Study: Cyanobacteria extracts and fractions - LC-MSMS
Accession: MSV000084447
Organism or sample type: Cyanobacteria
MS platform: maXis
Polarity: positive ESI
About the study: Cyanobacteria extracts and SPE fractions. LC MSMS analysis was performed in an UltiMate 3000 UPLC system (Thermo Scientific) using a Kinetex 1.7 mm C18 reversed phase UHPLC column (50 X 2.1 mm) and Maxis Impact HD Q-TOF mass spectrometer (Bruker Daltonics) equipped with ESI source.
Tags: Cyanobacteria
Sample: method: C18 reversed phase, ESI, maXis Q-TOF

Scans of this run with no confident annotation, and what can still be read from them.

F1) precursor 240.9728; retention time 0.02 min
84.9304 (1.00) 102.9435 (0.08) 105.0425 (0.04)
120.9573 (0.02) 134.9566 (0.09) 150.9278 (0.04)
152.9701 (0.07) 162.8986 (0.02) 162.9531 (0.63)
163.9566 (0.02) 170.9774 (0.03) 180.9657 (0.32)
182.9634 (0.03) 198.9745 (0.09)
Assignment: Likely inorganic or metal-containing ion. (p = 0.80)

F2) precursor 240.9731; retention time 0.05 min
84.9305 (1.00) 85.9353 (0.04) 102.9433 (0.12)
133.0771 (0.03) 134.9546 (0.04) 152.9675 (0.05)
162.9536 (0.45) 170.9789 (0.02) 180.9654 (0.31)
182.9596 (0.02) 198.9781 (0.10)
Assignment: Likely inorganic or metal-containing ion. (p = 0.80)

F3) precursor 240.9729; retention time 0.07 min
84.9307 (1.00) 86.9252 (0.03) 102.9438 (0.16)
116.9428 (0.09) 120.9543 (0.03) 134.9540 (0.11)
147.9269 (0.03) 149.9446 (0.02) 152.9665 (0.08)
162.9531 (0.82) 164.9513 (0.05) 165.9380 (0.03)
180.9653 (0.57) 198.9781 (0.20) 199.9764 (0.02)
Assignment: Likely inorganic or metal-containing ion. (p = 0.80)

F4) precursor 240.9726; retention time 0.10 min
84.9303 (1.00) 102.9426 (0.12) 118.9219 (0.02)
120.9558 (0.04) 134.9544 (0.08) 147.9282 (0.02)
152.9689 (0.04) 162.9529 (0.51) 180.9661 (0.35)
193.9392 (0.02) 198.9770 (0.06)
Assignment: Likely inorganic or metal-containing ion. (p = 0.80)

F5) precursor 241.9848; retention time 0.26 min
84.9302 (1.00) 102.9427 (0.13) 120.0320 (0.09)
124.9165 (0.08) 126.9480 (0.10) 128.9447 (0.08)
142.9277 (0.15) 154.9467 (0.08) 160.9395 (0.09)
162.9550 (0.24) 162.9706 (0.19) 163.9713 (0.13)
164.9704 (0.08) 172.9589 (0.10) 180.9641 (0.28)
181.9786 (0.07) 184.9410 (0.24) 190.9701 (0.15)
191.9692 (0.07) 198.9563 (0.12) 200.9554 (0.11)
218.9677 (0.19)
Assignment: Likely inorganic or metal-containing ion. (p = 0.80)

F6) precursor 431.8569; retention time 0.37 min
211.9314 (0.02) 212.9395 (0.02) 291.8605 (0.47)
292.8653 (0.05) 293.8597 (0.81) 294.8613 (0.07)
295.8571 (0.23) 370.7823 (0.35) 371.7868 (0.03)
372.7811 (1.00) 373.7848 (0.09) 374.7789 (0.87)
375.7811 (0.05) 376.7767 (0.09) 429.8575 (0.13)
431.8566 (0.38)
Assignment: Likely inorganic or metal-containing ion. (p = 0.80)

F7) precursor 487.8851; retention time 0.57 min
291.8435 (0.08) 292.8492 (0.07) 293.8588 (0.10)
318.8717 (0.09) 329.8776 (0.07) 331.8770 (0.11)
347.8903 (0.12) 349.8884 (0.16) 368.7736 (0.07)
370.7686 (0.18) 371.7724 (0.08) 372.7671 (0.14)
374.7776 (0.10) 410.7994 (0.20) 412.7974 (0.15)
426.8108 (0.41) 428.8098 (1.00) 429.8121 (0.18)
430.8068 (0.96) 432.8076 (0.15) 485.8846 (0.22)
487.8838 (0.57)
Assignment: Likely inorganic or metal-containing ion. (p = 0.80)

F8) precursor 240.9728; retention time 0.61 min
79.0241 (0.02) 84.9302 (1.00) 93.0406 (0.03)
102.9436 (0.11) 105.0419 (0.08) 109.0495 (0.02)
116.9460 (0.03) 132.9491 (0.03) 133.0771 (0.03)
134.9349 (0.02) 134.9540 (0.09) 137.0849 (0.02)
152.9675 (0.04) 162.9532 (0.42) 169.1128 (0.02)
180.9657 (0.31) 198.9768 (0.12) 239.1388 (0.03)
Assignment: Likely inorganic or metal-containing ion. (p = 0.80)

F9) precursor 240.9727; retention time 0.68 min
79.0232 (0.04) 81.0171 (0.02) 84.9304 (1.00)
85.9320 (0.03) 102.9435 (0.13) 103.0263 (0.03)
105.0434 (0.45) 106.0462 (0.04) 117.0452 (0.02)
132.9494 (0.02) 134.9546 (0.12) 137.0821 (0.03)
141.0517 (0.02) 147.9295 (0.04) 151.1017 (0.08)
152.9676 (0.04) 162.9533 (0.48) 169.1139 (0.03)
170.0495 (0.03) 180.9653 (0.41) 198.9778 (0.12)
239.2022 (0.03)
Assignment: Likely inorganic or metal-containing ion. (p = 0.80)

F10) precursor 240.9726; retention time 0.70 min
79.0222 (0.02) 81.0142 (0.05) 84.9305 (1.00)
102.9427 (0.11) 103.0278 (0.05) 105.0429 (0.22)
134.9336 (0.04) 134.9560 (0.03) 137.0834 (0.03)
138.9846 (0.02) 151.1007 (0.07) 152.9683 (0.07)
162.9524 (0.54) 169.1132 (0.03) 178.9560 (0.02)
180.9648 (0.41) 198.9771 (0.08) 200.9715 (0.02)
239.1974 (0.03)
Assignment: Likely inorganic or metal-containing ion. (p = 0.80)

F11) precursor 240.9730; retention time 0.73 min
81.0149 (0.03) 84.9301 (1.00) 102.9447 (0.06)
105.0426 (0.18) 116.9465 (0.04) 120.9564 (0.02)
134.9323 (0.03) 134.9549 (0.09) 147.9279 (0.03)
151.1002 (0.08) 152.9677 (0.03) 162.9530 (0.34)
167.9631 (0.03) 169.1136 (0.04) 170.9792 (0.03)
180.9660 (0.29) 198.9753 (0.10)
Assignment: Likely inorganic or metal-containing ion. (p = 0.80)

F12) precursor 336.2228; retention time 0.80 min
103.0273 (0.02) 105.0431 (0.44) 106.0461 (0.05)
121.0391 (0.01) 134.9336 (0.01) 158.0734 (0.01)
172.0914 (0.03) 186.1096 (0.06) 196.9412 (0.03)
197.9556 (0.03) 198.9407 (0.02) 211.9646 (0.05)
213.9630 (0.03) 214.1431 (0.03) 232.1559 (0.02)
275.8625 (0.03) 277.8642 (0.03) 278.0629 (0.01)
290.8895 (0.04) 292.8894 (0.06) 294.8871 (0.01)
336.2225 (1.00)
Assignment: Candidate ion formulas, none certain: C16H34NO4S+ (43% of fragment height).

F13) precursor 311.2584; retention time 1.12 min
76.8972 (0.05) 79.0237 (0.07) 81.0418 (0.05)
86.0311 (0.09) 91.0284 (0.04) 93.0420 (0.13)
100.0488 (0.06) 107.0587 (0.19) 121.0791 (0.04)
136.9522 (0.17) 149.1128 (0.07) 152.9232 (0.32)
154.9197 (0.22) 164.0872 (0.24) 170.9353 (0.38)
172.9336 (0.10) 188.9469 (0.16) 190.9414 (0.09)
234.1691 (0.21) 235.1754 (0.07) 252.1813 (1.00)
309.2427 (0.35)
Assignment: Mass differences fit C3H9N to 252.1813. By mass alone: 100.0488 C3H6N3O+.

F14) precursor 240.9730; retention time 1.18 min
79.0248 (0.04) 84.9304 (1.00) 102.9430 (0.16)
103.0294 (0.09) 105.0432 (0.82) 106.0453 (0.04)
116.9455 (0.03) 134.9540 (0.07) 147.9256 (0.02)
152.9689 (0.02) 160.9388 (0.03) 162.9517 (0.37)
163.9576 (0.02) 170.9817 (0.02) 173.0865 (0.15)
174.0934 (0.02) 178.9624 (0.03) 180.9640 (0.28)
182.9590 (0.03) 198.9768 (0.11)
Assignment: Likely inorganic or metal-containing ion. (p = 0.80)

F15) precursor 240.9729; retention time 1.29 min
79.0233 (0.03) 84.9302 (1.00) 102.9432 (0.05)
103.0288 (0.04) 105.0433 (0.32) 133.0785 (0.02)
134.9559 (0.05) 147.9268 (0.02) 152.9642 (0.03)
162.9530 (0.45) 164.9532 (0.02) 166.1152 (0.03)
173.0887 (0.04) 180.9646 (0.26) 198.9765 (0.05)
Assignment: Likely inorganic or metal-containing ion. (p = 0.80)
